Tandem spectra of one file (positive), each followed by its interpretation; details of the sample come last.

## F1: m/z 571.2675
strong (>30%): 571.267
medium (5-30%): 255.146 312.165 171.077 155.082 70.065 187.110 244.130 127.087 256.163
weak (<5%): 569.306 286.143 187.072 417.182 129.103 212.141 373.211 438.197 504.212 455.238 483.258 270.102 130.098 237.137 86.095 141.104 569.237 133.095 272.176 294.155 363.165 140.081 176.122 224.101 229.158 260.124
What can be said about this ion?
Tentative composition C23H39N8O7S+. This spectrum alone may not be enough to confirm it. Observed at 1.5 min.
Possible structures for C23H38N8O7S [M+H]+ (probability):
- CSCCC(NC(=O)C(NC(=O)CNC(=O)C(CCC(N)=O)NC(=O)C(N)Cc1cnc[nH]1)C(C)C)C(=O)O: 32%
- none of these: 68%
Peak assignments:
- 70.065 C4H8N+
- 127.087 C6H11N2O+
- 129.103 C6H13N2O+
- 130.098 C5H12N3O+
- 155.082 C7H11N2O2+
- 176.122 C7H18N3S+
- 187.072 C8H7N6+
- 187.110 C11H13N3+•
- 229.158 C14H19N3+•
- 237.137 C8H21N4O2S+
- 260.124 C10H18N3O5+
- 272.176 C16H22N3O+
- 438.197 C17H26N8O6+•
- 504.212 C18H32N8O7S+•
- 571.267 C23H39N8O7S+ precursor

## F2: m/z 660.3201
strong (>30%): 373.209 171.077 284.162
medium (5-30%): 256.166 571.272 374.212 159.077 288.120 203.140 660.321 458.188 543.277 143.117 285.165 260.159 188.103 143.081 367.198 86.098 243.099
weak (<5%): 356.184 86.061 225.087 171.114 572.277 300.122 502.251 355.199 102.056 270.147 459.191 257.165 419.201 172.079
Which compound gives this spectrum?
Tentative composition C27H46N7O12+. Observed at 1.5 min.
Peak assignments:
- 86.061 C4H8NO+
- 143.081 C6H11N2O2+
- 143.117 C7H15N2O+
- 159.077 C6H11N2O3+
- 171.077 C7H11N2O3+
- 171.114 C8H15N2O2+
- 188.103 C7H14N3O3+
- 225.087 C10H13N2O4+
- 243.099 C11H11N6O+
- 256.166 C12H22N3O3+
- 284.162 C14H18N7+
- 300.122 C17H18NO4+
- 367.198 C17H27N4O5+
- 373.209 C16H29N4O6+
- 458.188 C18H28N5O9+
- 543.277 C23H39N6O9+
- 571.272 C24H39N6O10+ loss of C3H7NO2
- 660.321 C27H46N7O12+ precursor

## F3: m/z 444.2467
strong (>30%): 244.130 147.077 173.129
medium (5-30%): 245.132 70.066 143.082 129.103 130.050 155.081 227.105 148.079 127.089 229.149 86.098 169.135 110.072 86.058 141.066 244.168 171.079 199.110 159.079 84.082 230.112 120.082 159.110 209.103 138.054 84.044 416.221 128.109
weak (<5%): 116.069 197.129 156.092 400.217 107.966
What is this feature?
Likely formula C19H33N5O7 ([M+H]+, ion C19H34N5O7+). Observed at 1.6 min.
Possible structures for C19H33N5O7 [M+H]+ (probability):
- CCC(C)C(NC(=O)C(N)CO)C(=O)N1CCCC1C(=O)NC(CCC(N)=O)C(=O)O (in silico): 7%
- CC(C)CC(NC(=O)C(N)CO)C(=O)N1CCCC1C(=O)NC(CCC(N)=O)C(=O)O (in silico): 5%
- none of these: 88%
Peak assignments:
- 70.066 C4H8N+
- 84.044 C4H6NO+
- 110.072 C5H8N3+
- 129.103 C6H13N2O+
- 130.050 C5H8NO3+
- 141.066 C6H9N2O2+
- 143.082 C6H11N2O2+
- 147.077 C5H11N2O3+
- 155.081 C7H11N2O2+
- 173.129 C8H17N2O2+
- 197.129 C10H17N2O2+
- 209.103 C9H13N4O2+
- 244.130 C10H18N3O4+

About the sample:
Organism: Bifidobacterium longum subsp. infantis
Instrument: impact HD
Extract: methanol-water (1:1)
Treatment: no compound mix (control)
Medium: diluted BHI
Time: 48 h
Setting: anaerobic
Material: bacterial culture
Strain: ATCC 15697
Dataset: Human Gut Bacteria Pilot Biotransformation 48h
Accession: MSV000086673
